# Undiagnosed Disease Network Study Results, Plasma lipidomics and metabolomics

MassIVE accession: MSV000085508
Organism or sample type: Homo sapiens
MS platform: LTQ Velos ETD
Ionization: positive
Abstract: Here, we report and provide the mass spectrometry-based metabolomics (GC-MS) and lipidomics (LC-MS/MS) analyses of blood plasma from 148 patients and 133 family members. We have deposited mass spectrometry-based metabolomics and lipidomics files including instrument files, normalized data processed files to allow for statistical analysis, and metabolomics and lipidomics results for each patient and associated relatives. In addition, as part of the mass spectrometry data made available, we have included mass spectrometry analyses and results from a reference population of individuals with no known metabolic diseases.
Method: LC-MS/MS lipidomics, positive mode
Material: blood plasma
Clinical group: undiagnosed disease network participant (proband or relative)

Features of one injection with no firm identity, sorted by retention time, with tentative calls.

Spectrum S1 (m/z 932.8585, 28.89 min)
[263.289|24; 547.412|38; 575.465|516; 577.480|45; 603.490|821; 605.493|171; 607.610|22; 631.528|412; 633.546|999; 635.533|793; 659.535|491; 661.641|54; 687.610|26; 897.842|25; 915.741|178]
Ion C59H114NO6+, likely [M+NH4]+ of C59H110O6; structure open. Much of the strong signal is not assigned to this ion.

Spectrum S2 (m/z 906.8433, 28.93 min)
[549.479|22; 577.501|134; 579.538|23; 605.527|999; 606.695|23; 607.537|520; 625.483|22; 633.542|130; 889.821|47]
Tentative composition C57H112NO6+. This scan alone may not settle the call. Much of the strong signal is not assigned to this ion.

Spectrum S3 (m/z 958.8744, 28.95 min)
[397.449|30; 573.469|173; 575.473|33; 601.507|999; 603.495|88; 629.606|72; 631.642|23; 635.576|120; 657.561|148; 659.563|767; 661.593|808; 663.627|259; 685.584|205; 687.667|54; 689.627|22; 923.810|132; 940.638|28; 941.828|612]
Composition C61H116NO6+; not identified further. Much of the strong signal is not assigned to this ion.

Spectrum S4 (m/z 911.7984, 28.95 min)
[95.085|9 "C7H11+"; 97.101|6 "C7H13+"; 109.101|6; 265.253|9 "C18H33O+"; 267.268|6 "C18H35O+"; 571.467|5; 577.516|16; 599.500|19 "C37H68NaO4+"; 604.538|8; 605.549|125; 606.552|14; 607.565|66 "C39H75O4+"; 625.511|6; 626.521|12; 627.531|151 "C39H72NaO4+"; 628.534|15; 629.546|57; 633.580|16; 655.563|16 "C41H76NaO4+"; 853.725|7 "C53H98NaO6+ (C4H10 lost)"; 911.797|999 "precursor"]
Ion C57H108NaO6+, likely [M+Na]+ of C57H108O6; structure open. Likely class: Glycerolipids. Confidence 0.86.

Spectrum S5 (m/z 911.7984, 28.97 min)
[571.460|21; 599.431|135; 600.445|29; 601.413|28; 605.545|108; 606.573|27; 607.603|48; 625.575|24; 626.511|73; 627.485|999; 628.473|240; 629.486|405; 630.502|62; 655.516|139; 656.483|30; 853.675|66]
Composition C57H108NaO6+; not identified further. This scan alone may not settle the call.

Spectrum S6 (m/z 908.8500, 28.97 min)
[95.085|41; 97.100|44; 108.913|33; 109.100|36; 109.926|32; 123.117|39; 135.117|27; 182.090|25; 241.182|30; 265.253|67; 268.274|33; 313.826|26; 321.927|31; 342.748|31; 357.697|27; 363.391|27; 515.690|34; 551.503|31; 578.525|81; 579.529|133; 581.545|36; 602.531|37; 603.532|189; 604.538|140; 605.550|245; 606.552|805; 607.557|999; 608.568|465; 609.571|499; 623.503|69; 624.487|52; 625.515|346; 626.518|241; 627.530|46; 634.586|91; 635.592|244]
Tentative composition C57H112NO6+. The selected precursor is its M+2 isotope peak.

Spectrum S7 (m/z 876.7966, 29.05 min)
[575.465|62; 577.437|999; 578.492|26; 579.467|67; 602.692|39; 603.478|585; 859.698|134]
Composition C55H106NO6+; not identified further. This scan alone may not settle the call. Much of the strong signal is not assigned to this ion.

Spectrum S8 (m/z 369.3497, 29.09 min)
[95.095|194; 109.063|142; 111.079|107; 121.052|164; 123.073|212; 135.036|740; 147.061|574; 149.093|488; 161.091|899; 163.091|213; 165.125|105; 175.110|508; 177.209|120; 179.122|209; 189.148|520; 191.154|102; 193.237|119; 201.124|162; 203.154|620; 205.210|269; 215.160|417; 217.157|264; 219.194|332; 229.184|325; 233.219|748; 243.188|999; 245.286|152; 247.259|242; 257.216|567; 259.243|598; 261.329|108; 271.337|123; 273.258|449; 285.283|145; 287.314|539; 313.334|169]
Composition C27H45+; not identified further. This scan alone may not settle the call. Much of the strong signal is not assigned to this ion.

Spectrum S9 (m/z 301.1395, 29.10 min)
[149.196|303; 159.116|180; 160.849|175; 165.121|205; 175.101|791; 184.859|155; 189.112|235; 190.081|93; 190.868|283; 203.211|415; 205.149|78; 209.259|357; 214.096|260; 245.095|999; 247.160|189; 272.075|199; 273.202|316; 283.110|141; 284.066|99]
Tentative composition C16H22NaO4+. This scan alone may not settle the call.

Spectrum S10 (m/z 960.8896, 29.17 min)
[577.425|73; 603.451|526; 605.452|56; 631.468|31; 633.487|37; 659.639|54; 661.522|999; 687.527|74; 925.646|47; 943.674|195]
Tentative composition C61H118NO6+. Much of the strong signal is not assigned to this ion.

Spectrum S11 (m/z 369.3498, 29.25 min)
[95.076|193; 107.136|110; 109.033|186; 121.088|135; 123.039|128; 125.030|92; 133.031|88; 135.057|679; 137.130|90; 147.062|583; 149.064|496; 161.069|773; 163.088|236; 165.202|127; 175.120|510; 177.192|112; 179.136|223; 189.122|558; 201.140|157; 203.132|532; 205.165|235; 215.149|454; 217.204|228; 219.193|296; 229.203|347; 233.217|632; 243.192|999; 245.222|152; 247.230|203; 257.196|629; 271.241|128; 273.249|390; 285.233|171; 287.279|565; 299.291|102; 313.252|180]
Composition C27H45+; not identified further. This scan alone may not settle the call. Much of the strong signal is not assigned to this ion.

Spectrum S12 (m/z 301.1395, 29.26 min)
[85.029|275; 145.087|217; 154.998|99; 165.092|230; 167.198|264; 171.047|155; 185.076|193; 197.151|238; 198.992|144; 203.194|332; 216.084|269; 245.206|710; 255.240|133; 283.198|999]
Tentative composition C16H22NaO4+. This scan alone may not settle the call.

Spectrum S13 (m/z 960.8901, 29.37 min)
[575.502|483 "C37H67O4+"; 577.639|25; 603.553|849 "C36H75O6+"; 631.641|48; 659.619|347 "C40H83O6+"; 661.622|999; 663.648|782; 687.619|476; 689.626|54; 925.747|214; 943.745|657; 944.494|22]
Composition C61H118NO6+; not identified further. Likely class: Glycerolipids. Confidence 1.00.

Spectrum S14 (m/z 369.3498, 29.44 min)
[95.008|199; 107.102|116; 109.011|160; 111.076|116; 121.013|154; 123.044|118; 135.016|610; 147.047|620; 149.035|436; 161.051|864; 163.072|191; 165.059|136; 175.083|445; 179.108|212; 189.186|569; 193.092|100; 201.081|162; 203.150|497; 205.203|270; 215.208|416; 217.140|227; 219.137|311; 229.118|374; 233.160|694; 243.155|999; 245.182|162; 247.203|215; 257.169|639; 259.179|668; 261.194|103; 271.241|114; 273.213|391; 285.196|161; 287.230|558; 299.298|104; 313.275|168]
Composition C27H45+; not identified further. This scan alone may not settle the call. Much of the strong signal is not assigned to this ion.

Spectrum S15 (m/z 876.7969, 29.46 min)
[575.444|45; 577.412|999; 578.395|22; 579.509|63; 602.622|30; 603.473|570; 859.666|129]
Tentative composition C55H106NO6+. Much of the strong signal is not assigned to this ion.
